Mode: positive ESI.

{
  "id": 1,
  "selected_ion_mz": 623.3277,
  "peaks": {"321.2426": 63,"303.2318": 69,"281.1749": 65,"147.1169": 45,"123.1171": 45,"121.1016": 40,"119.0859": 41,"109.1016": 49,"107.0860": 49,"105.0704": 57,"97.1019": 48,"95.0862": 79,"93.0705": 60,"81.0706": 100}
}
Small ions: 147.1169 C11H15+, 123.1171 C9H15+, 121.1016 C9H13+, 119.0859 C9H11+, 109.1016 C8H13+, 107.0860 C8H11+, 105.0704 C8H9+, 97.1019 C7H13+, 95.0862 C7H11+, 93.0705 C7H9+, 81.0706 C6H9+. Collision energy 27.5.

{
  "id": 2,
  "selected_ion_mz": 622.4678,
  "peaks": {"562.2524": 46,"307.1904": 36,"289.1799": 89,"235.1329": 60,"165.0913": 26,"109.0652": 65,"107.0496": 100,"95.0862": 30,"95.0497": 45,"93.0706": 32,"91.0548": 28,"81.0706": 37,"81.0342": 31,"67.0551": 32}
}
Tentative composition C36H64NO7+. Confidence 0.62. Collision energy 27.5.
Peak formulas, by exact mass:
  289.1799 C18H25O3+
  235.1329 C14H19O3+
  165.0913 C10H13O2+
  109.0652 C7H9O+
  107.0496 C7H7O+
  95.0862 C7H11+
  95.0497 C6H7O+
  93.0706 C7H9+
  91.0548 C7H7+
  81.0706 C6H9+
  81.0342 C5H5O+
  67.0551 C5H7+

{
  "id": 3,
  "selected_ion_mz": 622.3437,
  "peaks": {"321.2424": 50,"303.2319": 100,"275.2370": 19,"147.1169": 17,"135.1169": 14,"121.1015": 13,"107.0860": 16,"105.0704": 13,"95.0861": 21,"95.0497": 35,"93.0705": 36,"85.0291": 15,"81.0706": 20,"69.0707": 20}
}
C29H52NO13+; most likely C29H48O13 as [M+NH4]+. No structure assigned. Confidence 0.96. Collision energy 27.5.
Peak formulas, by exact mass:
  275.2370 C19H31O+
  147.1169 C11H15+
  135.1169 C10H15+
  121.1015 C9H13+
  107.0860 C8H11+
  105.0704 C8H9+
  95.0861 C7H11+
  95.0497 C6H7O+
  93.0705 C7H9+
  85.0291 C4H5O2+
  81.0706 C6H9+
  69.0707 C5H9+

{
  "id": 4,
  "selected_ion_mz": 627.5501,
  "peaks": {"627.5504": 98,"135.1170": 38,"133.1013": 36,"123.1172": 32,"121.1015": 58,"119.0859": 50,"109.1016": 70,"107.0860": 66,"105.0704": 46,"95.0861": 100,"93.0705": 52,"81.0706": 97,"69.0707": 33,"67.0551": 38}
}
Candidate ion formulas, none certain: C45H71O+, score 0.78. If C45H71O+: assigned ions: 135.1170 C10H15+, 133.1013 C10H13+, 123.1172 C9H15+, 121.1015 C9H13+, 119.0859 C9H11+, 109.1016 C8H13+, 107.0860 C8H11+, 105.0704 C8H9+, 95.0861 C7H11+, 93.0705 C7H9+, 81.0706 C6H9+, 69.0707 C5H9+, 67.0551 C5H7+. Collision energy 27.5.

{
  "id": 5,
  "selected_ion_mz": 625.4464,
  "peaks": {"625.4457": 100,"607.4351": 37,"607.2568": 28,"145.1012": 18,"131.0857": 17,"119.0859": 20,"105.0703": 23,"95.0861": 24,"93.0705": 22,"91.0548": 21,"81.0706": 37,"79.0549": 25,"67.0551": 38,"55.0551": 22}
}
Tentative composition C39H61O6+. Confidence 0.81. Collision energy 27.5.
Peak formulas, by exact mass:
  625.4457 precursor
  145.1012 C11H13+
  131.0857 C10H11+
  119.0859 C9H11+
  105.0703 C8H9+
  95.0861 C7H11+
  93.0705 C7H9+
  91.0548 C7H7+
  81.0706 C6H9+
  79.0549 C6H7+
  67.0551 C5H7+
  55.0551 C4H7+

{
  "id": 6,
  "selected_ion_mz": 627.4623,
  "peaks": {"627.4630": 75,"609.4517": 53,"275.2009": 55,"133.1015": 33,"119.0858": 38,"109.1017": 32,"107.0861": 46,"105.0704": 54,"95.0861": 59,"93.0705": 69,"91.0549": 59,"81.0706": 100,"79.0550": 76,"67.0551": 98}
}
Tentative composition C39H63O6+. Collision energy 27.5.
Peak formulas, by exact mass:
  627.4630 precursor
  609.4517 C39H61O5+ (loss of H2O)
  275.2009 C18H27O2+
  133.1015 C10H13+
  119.0858 C9H11+
  109.1017 C8H13+
  107.0861 C8H11+
  105.0704 C8H9+
  95.0861 C7H11+
  93.0705 C7H9+
  91.0549 C7H7+
  81.0706 C6H9+
  79.0550 C6H7+
  67.0551 C5H7+

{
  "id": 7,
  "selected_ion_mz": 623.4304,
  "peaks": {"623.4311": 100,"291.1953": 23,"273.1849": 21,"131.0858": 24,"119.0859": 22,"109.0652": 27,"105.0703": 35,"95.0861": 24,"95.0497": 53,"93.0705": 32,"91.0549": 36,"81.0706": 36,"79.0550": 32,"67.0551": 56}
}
Tentative composition C39H59O6+. Confidence 0.79. Collision energy 27.5.
Peak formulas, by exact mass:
  623.4311 precursor
  131.0858 C10H11+
  119.0859 C9H11+
  109.0652 C7H9O+
  105.0703 C8H9+
  95.0861 C7H11+
  95.0497 C6H7O+
  93.0705 C7H9+
  91.0549 C7H7+
  81.0706 C6H9+
  79.0550 C6H7+
  67.0551 C5H7+

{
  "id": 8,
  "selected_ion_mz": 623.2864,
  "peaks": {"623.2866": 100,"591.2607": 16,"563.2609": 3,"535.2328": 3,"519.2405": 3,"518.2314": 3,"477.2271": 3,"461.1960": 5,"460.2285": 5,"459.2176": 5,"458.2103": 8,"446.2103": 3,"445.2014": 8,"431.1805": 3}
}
Tentative composition C36H39N4O6+. Class: Tetrapyrroles and derivatives. Confidence 0.83. Collision energy 27.5.
Structure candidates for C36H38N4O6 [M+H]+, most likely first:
  C=Cc1c2[nH]c(c1C)C=C1NC(=C3c4[nH]c(c(C)c4C(=O)C3C(=O)OC)C=c3[nH]c(c(C=O)c3CC)=C2)C(CCC(=O)OC)C1C 0.10
  C=Cc1c2[nH]c(c1C)C=C1NC(C3=C(C(=O)OC)C(=O)c4c3[nH]c(c4C)C=c3[nH]c(c(C=O)c3CC)=C2)C(CCC(=O)OC)C1C 0.07
  COC(=O)CCC1=C(C)C2=NC1=CC1=NC(=CC3=NC(=Cc4[nH]c(c(=C(C)O)c4C)=C2)C(C(C)=O)=C3C)C(C)=C1CCC(=O)OC 0.06
  CC=C1c2cc3[nH]c4c(c3C)C(=O)C(C(=O)OC)c4c3nc(cc4[nH]c(cc(n2)C1C)c(C(C)=O)c4C)C(C)C3CCC(=O)OC 0.04
  not listed 0.73
Peak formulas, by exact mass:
  623.2866 precursor
  591.2607 C35H35N4O5+ (loss of CH4O)
  519.2405 C32H31N4O3+
  518.2314 C29H32N3O6+
  477.2271 C27H31N3O5+•
  460.2285 C32H30NO2+
  459.2176 C29H31O5+
  431.1805 C34H23+

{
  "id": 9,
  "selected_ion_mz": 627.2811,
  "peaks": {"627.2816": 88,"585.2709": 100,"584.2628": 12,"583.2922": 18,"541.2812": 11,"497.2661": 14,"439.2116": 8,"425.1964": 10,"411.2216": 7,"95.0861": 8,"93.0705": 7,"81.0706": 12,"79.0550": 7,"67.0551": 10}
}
Precursor loses CO2 to 583.2922, C3H2O3 to 541.2812. Small ions: 95.0861 C7H11+, 93.0705 C7H9+, 81.0706 C6H9+, 79.0550 C6H7+. Collision energy 27.5.

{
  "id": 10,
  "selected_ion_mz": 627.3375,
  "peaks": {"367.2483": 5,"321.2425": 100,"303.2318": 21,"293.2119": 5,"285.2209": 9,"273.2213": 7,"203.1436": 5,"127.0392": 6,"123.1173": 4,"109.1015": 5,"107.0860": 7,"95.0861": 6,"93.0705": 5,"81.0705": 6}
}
Tentative composition C32H51O12+. Collision energy 27.5.

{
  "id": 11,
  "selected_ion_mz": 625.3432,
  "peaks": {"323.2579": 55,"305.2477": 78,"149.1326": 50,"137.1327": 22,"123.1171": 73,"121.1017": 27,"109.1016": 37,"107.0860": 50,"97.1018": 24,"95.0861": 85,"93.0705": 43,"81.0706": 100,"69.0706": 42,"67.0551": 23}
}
Candidate ion formulas, none certain: C29H53O14+, score 0.82. Top candidate: [M+H]+ of C29H52O14. If C29H53O14+: fragment formulas: 305.2477 C20H33O2+, 149.1326 C11H17+, 137.1327 C10H17+, 123.1171 C9H15+, 121.1017 C9H13+, 109.1016 C8H13+, 107.0860 C8H11+, 97.1018 C7H13+, 95.0861 C7H11+, 93.0705 C7H9+, 81.0706 C6H9+, 69.0706 C5H9+, 67.0551 C5H7+. Collision energy 27.5.

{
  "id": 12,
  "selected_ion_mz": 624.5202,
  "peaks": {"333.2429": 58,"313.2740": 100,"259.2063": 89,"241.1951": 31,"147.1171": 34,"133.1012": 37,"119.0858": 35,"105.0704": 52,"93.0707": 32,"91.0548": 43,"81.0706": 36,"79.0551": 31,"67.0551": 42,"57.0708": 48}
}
Tentative composition C37H70NO6+. Collision energy 27.5.
Peak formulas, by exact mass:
  333.2429 C21H33O3+
  313.2740 C19H37O3+
  259.2063 C18H27O+
  241.1951 C18H25+
  147.1171 C11H15+
  133.1012 C10H13+
  119.0858 C9H11+
  105.0704 C8H9+
  93.0707 C7H9+
  91.0548 C7H7+
  81.0706 C6H9+
  79.0551 C6H7+
  67.0551 C5H7+
  57.0708 C4H9+

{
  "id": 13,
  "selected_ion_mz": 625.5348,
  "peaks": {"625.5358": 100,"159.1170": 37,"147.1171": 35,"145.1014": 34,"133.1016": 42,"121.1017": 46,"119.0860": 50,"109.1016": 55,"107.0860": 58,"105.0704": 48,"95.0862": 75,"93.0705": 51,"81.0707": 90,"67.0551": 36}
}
Tentative composition C45H69O+. Confidence 0.58. Collision energy 27.5.
Peak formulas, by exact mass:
  625.5358 precursor
  159.1170 C12H15+
  147.1171 C11H15+
  145.1014 C11H13+
  133.1016 C10H13+
  121.1017 C9H13+
  119.0860 C9H11+
  109.1016 C8H13+
  107.0860 C8H11+
  105.0704 C8H9+
  95.0862 C7H11+
  93.0705 C7H9+
  81.0707 C6H9+
  67.0551 C5H7+

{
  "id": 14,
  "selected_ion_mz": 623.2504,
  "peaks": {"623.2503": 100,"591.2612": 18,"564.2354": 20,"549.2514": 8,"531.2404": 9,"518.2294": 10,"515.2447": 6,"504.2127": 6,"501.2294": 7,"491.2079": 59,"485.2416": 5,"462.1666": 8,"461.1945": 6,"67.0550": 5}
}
Precursor loses C2H2O3 to 549.2514. Collision energy 27.5.

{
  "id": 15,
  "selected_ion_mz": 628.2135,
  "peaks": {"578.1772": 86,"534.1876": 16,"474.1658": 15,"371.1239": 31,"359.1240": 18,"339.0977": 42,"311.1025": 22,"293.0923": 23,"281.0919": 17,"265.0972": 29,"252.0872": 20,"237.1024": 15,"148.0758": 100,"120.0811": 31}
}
Candidate ion formulas, none certain: C26H40NNaO13P+, score 0.18. Small ions: 148.0758 C9H10NO+, 120.0811 C8H10N+. Collision energy 27.5.

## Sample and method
Source given for the study: Canna indica
Mass spectrometer: Q Exactive
Title: Reference metabolome of Canna indica, several tissues, redundant spectra removed
